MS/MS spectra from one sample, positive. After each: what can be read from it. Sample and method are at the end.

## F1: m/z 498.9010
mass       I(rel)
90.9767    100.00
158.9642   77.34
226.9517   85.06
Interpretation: Reads as salt cluster ion (C7H3O10F6Na6+). RT = 4.9 min

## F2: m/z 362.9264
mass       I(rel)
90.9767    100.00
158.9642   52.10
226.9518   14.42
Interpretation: Reads as salt cluster ion (C5H5O10Na6+). RT = 5.2 min

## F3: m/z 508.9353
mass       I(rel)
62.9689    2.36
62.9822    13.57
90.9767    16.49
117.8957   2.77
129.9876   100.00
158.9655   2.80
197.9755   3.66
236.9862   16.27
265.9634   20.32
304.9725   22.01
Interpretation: Reads as inorganic or metal-containing ion. RT = 5.0 min

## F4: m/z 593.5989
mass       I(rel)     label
90.9769    2.97
129.9876   10.21
137.1364   2.44
309.3258   30.44      C20H41N2+
310.3094   100.00     C20H40NO+
327.3380   20.03      C20H43N2O+
374.3990   2.42
519.3489   2.57
546.2262   2.63
593.5981   5.21       C38H77N2O2+ precursor
Interpretation: Likely CCCCCCCCCCCCCCCCCC(=O)NCCNC(=O)CCCCCCCCCCCCCCCCC or a close isomer (C38H76N2O2, [M+H]+). Likely class: Fatty Acyls. RT = 5.3 min.
Candidates for C38H76N2O2 [M+H]+, with the chance of each: CCCCCCCCCCCCCCCCCC(=O)NCCNC(=O)CCCCCCCCCCCCCCCCC: 0.74; something else: 0.26

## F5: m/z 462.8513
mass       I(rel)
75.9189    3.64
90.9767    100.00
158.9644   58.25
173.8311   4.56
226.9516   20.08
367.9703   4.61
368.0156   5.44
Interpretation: Reads as salt cluster ion (C4H8O10Cl2Na6K+). RT = 5.3 min

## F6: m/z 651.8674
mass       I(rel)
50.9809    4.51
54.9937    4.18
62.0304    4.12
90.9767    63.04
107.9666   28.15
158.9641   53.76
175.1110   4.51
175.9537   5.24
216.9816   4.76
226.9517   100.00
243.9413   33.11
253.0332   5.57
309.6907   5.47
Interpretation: Reads as inorganic or metal-containing ion. RT = 5.1 min

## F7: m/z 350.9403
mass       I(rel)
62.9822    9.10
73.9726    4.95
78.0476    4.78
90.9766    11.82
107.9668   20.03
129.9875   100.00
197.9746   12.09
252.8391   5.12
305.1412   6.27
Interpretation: Reads as inorganic or metal-containing ion. RT = 5.1 min

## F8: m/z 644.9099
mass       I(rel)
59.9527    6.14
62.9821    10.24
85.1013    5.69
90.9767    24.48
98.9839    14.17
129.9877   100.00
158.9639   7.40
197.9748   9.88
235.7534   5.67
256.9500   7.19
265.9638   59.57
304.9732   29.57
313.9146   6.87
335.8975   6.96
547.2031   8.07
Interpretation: Reads as inorganic or metal-containing ion. RT = 5.2 min

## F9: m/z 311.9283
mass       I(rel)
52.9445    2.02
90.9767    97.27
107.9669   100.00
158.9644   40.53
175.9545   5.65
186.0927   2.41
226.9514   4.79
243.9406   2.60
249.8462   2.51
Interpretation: Reads as inorganic or metal-containing ion. RT = 5.1 min

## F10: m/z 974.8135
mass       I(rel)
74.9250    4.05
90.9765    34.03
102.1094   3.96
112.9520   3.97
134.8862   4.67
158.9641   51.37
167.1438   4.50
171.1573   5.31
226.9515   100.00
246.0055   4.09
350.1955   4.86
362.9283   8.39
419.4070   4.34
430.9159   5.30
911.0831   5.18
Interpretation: Reads as salt cluster ion (C14H10O24F6Na13+). RT = 5.3 min

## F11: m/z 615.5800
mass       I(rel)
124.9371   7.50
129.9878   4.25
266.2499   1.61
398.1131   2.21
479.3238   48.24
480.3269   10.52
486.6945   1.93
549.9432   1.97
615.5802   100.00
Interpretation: Composition C38H76N2NaO2+; not identified further. Another ion of the same compound would help confirm this. RT = 5.3 min

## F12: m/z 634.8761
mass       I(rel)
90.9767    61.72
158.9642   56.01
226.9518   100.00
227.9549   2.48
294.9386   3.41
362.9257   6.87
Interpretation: Reads as inorganic or metal-containing ion. RT = 5.0 min

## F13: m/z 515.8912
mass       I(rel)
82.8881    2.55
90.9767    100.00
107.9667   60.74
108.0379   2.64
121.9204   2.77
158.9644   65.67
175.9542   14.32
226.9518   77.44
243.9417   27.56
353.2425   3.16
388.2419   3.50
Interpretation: Reads as inorganic or metal-containing ion. RT = 5.3 min

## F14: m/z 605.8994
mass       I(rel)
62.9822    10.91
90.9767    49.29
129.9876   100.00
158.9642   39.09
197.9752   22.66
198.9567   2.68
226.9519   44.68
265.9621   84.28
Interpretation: Reads as inorganic or metal-containing ion. RT = 5.0 min

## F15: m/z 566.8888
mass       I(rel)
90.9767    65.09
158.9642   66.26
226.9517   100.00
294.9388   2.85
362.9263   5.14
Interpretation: Reads as inorganic or metal-containing ion. RT = 5.0 min

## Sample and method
Mass spectrometer: Q Exactive
Study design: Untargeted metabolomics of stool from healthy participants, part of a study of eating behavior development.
Run type: blank
Method: C18 RP-UHPLC, Q Exactive, positive mode
Title: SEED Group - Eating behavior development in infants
